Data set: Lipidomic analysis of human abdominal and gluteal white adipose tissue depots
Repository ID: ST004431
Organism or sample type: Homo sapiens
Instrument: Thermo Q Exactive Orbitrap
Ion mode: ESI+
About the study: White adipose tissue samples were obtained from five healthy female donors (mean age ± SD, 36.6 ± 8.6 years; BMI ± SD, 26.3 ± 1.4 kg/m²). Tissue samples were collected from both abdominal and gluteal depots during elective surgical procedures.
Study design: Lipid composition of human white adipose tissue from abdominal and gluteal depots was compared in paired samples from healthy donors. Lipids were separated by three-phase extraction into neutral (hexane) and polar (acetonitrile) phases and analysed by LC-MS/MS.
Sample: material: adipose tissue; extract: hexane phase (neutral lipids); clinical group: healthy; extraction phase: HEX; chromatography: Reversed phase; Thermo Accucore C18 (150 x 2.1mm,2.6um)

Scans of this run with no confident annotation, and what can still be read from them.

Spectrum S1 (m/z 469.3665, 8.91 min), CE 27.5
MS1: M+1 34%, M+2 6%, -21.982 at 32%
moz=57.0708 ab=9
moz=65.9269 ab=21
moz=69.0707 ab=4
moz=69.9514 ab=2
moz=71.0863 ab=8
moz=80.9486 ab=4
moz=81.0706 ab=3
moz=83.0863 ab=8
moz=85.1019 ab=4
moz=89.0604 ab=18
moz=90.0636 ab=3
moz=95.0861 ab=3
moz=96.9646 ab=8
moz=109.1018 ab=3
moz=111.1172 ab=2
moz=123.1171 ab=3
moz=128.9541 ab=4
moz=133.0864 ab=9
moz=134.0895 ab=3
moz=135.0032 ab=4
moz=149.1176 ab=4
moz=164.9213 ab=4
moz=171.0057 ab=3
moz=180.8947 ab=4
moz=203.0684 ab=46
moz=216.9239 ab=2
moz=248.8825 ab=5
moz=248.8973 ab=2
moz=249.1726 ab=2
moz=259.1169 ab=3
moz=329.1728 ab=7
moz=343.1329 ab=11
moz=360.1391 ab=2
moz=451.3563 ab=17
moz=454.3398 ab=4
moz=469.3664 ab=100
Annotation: Peaks explained: 451.3563 C29H48NaO2+, 203.0684 C10H12NaO3+. Ion formula probably C29H50NaO3+. Confidence 0.65.
Chance of each structure for C29H50O3 [M+Na]+: Cc1c(O)c(C)c2c(c1CO)OC(C)(CCCC(C)CCCC(C)CCCC(C)C)CC2 (15%); Tocopherylquinone, CC1=C(C)C(=O)C(CCC(C)(O)CCCC(C)CCCC(C)CCCC(C)C)=C(C)C1=O (10%); Cc1c(C)c2c(c(C)c1OO)CCC(C)(CCCC(C)CCCC(C)CCCC(C)C)O2 (6%); CC1=C(C)C2=C(CCC(C)(CCCC(C)CCCC(C)CCCC(C)C)O2)C(C)(O)C1=O (6%); CC1=C(C)C(C)(O)C(=O)C2=C1OC(C)(CCCC(C)CCCC(C)CCCC(C)C)CC2 (5%); something else (58%)

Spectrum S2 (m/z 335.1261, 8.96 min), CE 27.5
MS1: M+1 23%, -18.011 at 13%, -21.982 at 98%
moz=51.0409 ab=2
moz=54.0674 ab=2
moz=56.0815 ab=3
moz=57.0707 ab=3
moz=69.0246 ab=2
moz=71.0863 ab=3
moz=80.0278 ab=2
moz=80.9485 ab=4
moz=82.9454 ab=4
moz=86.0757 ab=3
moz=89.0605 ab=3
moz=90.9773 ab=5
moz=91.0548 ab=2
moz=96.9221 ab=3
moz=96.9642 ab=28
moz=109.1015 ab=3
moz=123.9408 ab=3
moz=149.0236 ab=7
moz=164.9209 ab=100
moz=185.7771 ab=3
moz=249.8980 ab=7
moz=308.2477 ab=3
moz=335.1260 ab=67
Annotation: Composition C19H20NaO4+; not identified further. Another ion of the same compound would help confirm this. Much of the strong signal is not assigned to this ion.

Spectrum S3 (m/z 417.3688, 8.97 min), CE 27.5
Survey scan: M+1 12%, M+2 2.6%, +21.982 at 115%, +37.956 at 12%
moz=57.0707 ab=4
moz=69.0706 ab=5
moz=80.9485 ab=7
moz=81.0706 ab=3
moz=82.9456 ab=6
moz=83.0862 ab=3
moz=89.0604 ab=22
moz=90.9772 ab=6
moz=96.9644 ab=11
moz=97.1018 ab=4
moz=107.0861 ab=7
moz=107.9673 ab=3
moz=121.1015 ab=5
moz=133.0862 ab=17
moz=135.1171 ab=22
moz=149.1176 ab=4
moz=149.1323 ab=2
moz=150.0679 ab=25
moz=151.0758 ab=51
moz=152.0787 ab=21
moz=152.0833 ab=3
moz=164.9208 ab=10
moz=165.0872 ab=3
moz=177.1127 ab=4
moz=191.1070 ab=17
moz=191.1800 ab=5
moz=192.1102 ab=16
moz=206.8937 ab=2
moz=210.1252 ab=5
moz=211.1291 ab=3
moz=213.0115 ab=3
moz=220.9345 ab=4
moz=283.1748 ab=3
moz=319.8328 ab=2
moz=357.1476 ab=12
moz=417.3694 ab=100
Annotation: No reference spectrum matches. No confident formula. Low-mass fragments fit 133.0862 C6H13O3+, 107.0861 C8H11+, 97.1018 C7H13+, 89.0604 C4H9O2+, 83.0862 C6H11+, 81.0706 C6H9+, 69.0706 C5H9+, 57.0707 C4H9+.
